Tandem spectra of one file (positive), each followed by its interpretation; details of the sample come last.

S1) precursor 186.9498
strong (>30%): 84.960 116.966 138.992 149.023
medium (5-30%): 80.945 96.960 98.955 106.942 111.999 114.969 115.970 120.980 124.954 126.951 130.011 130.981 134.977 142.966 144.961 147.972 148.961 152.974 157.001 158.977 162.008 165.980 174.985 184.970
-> Reads as inorganic or metal-containing ion. Confidence 0.80. Retention time: 2.6 min.

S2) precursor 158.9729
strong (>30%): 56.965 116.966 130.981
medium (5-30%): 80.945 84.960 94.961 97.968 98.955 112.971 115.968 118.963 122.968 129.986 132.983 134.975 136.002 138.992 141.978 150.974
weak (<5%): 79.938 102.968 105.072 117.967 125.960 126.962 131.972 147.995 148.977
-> Reads as inorganic or metal-containing ion. Confidence 0.65. Retention time: 3.1 min.

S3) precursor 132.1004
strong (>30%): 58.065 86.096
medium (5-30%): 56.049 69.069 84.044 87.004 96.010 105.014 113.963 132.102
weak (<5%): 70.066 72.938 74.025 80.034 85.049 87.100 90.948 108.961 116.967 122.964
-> Likely formula C6H13NO2 ([M+H]+, ion C6H14NO2+). Likely class: Carboxylic acids and derivatives. Confidence 0.82. Retention time: 0.9 min.
Peaks:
  56.049: C3H6N+ (C3H8O2 lost)
  58.065: C3H8N+ (C3H6O2 lost)
  69.069: C5H9+ (CH5NO2 lost)
  84.044: C4H6NO+ (C2H8O lost)
  86.096: C5H12N+ (CH2O2 lost)
  132.102: precursor

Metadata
Organism or sample type: Taonia atomaria
Instrument: LCMS-qTOF
Preparation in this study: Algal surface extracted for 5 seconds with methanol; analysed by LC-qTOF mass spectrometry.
Study design: Surface metabolites of the brown alga Taonia atomaria were extracted by a brief methanol rinse and profiled by LC-MS as part of the COHESION project.
Material: algal surface extract
Extract: methanol, 5 s surface rinse
Dataset: Taonia atomaria COHESION project surface extract
MassIVE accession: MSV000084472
